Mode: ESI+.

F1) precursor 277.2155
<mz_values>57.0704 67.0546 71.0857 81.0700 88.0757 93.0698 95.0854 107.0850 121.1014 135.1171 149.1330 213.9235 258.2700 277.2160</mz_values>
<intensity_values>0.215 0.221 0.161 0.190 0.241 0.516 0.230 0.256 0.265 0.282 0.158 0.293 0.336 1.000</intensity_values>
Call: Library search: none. No formula scored well. Low-mass fragments fit 149.1330 C11H17+, 135.1171 C10H15+, 121.1014 C9H13+, 107.0850 C8H11+, 95.0854 C7H11+, 93.0698 C7H9+, 81.0700 C6H9+, 71.0857 C5H11+, 67.0546 C5H7+, 57.0704 C4H9+. RT = 4.9 min

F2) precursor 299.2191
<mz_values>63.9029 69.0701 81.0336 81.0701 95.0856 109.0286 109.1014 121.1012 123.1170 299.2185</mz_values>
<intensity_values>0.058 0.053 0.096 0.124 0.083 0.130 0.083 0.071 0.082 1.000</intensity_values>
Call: Ion C15H32NaO4+, likely [M+Na]+ of C15H32O4; structure open. Another ion of the same compound would help confirm this. Confidence 0.82. RT = 4.5 min.
Peaks:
299.2185: C15H32NaO4+ precursor
123.1170: C9H15+
121.1012: C9H13+
109.1014: C8H13+
95.0856: C7H11+
81.0701: C6H9+
81.0336: C5H5O+
69.0701: C5H9+

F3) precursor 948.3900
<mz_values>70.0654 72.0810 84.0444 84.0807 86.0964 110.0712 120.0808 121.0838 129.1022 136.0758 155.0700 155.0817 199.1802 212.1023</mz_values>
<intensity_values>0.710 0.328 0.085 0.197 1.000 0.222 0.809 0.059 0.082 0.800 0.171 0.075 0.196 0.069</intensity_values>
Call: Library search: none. No formula scored well. Low-mass fragments fit 155.0817 C7H11N2O2+, 155.0700 C8H11O3+, 136.0758 C8H10NO+, 129.1022 C6H13N2O+, 120.0808 C8H10N+, 110.0712 C5H8N3+, 86.0964 C5H12N+, 84.0807 C5H10N+, 84.0444 C4H6NO+, 72.0810 C4H10N+, 70.0654 C4H8N+. Commonly read as 136.0758 (tyrosine immonium), 120.0808 (phenylalanine immonium), 110.0712 (histidine immonium), though other structures fit. RT = 4.7 min

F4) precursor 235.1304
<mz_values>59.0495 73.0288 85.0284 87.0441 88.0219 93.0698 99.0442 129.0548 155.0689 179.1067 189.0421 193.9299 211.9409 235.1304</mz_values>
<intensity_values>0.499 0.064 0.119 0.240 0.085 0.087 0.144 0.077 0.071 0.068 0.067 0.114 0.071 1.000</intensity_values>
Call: Ion C12H20NaO3+, likely [M+Na]+ of C12H20O3; structure open. Another ion of the same compound would help confirm this. Confidence 0.74. RT = 4.7 min.
Peaks:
235.1304: C12H20NaO3+ precursor
179.1067: C11H15O2+ (CH5NaO lost)
129.0548: C6H9O3+
99.0442: C5H7O2+
93.0698: C7H9+
87.0441: C4H7O2+
85.0284: C4H5O2+
73.0288: C3H5O2+
59.0495: C3H7O+

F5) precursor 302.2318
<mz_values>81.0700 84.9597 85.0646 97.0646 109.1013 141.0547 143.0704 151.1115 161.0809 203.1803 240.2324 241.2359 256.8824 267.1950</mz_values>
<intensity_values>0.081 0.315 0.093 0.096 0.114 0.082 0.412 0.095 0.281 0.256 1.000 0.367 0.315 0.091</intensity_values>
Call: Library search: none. No formula scored well. Low-mass fragments fit 161.0809 C7H13O4+, 143.0704 C7H11O3+, 109.1013 C8H13+, 97.0646 C6H9O+, 85.0646 C5H9O+, 81.0700 C6H9+. RT = 4.9 min

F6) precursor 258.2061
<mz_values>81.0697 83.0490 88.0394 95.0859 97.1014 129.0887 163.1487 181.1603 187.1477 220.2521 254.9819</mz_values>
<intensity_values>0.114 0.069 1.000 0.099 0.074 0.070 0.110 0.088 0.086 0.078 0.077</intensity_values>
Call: Ion C14H28NO3+, likely [M+H]+ of C14H27NO3; structure open. Confidence 0.75. RT = 4.4 min.
Peaks:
187.1477: C14H19+ (H9NO3 lost)
163.1487: C12H19+ (C2H9NO3 lost)
97.1014: C7H13+
95.0859: C7H11+
88.0394: C3H6NO2+
83.0490: C5H7O+
81.0697: C6H9+

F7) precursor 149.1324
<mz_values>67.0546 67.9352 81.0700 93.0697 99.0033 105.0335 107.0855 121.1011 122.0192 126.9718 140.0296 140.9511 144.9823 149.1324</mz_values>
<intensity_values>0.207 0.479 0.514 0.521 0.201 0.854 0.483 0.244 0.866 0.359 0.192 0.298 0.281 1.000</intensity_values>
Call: Ion formula probably C11H17+. RT = 4.7 min

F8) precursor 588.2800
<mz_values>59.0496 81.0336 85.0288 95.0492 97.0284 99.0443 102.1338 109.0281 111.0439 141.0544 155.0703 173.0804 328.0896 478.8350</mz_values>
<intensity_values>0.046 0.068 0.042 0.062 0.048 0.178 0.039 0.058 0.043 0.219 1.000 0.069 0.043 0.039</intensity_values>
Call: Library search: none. Tentative formulas, best first: C31H42NO10+ 0.70. Assuming C31H42NO10+: fragment formulas: 173.0804 C8H13O4+, 155.0703 C8H11O3+, 141.0544 C7H9O3+, 111.0439 C6H7O2+, 109.0281 C6H5O2+, 99.0443 C5H7O2+, 97.0284 C5H5O2+, 95.0492 C6H7O+, 85.0288 C4H5O2+, 81.0336 C5H5O+, 59.0496 C3H7O+. RT = 4.9 min

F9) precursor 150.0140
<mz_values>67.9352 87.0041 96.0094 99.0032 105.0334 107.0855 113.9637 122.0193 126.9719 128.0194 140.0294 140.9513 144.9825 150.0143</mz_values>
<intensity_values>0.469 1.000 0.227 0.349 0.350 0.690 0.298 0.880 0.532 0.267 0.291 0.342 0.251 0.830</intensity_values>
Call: Probably not a sample metabolite as such: magnesium adduct ion, MgC4H7O3Na+. Confidence 0.51. RT = 4.8 min

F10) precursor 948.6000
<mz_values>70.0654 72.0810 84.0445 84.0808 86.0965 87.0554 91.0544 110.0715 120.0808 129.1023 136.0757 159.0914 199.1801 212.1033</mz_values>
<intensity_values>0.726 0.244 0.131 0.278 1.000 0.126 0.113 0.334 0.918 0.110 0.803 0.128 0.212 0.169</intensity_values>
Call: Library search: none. No formula scored well. Low-mass fragments fit 159.0914 C10H11N2+, 136.0757 C8H10NO+, 129.1023 C6H13N2O+, 120.0808 C8H10N+, 110.0715 C5H8N3+, 91.0544 C7H7+, 87.0554 C3H7N2O+, 86.0965 C5H12N+, 84.0808 C5H10N+, 84.0445 C4H6NO+, 72.0810 C4H10N+, 70.0654 C4H8N+. Commonly read as 136.0757 (tyrosine immonium), 120.0808 (phenylalanine immonium), 110.0715 (histidine immonium), though other structures fit. RT = 4.6 min

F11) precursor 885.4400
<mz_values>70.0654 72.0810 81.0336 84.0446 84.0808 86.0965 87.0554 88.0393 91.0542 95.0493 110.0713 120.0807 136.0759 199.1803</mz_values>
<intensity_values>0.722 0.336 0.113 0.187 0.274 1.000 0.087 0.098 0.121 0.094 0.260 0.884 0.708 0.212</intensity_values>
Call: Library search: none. No formula scored well. Low-mass fragments fit 136.0759 C8H10NO+, 120.0807 C8H10N+, 110.0713 C5H8N3+, 95.0493 C6H7O+, 91.0542 C7H7+, 88.0393 C3H6NO2+, 87.0554 C3H7N2O+, 86.0965 C5H12N+, 84.0808 C5H10N+, 84.0446 C4H6NO+, 81.0336 C5H5O+, 72.0810 C4H10N+, 70.0654 C4H8N+. Commonly read as 136.0759 (tyrosine immonium), 120.0807 (phenylalanine immonium), 110.0713 (histidine immonium), though other structures fit. RT = 4.5 min

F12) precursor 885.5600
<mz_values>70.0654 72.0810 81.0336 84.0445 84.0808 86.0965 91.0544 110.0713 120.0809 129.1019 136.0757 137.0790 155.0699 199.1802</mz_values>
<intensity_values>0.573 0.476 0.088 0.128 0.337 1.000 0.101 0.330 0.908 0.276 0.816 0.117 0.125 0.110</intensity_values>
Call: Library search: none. No formula scored well. Low-mass fragments fit 136.0757 C8H10NO+, 120.0809 C8H10N+, 110.0713 C5H8N3+, 91.0544 C7H7+, 86.0965 C5H12N+, 84.0808 C5H10N+, 84.0445 C4H6NO+, 81.0336 C5H5O+, 72.0810 C4H10N+, 70.0654 C4H8N+. Commonly read as 136.0757 (tyrosine immonium), 120.0809 (phenylalanine immonium), 110.0713 (histidine immonium), though other structures fit. RT = 4.6 min

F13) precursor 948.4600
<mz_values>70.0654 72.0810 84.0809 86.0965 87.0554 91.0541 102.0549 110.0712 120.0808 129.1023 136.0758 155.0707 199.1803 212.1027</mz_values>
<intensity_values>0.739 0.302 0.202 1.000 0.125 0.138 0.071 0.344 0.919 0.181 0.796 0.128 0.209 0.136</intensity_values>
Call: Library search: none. No formula scored well. Low-mass fragments fit 155.0707 C8H11O3+, 136.0758 C8H10NO+, 129.1023 C6H13N2O+, 120.0808 C8H10N+, 110.0712 C5H8N3+, 102.0549 C4H8NO2+, 91.0541 C7H7+, 87.0554 C3H7N2O+, 86.0965 C5H12N+, 84.0809 C5H10N+, 72.0810 C4H10N+, 70.0654 C4H8N+. Commonly read as 136.0758 (tyrosine immonium), 120.0808 (phenylalanine immonium), 110.0712 (histidine immonium), though other structures fit. RT = 4.7 min

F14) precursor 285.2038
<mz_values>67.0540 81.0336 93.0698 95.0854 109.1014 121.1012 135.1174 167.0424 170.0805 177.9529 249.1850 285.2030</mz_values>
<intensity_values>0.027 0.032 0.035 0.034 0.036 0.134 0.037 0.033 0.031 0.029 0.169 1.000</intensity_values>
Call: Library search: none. No formula scored well. Low-mass fragments fit 81.0336 C5H5O+, 67.0540 C5H7+. RT = 4.5 min

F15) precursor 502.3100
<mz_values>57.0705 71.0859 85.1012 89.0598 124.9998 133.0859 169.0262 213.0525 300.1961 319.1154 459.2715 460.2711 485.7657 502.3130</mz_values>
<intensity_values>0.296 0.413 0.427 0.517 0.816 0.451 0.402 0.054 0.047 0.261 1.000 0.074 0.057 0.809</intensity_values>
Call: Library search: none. No formula scored well. Low-mass fragments fit 133.0859 C6H13O3+, 89.0598 C4H9O2+, 85.1012 C6H13+, 71.0859 C5H11+, 57.0705 C4H9+. Commonly read as 133.0859 (polyethylene glycol unit), 89.0598 (polyethylene glycol unit), though other structures fit. RT = 4.9 min

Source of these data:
Source: Homo sapiens
Instrument: Q Exactive
Time: waking
Material: saliva
Extract: 80% methanol
Title: SEED - Saliva Dataset
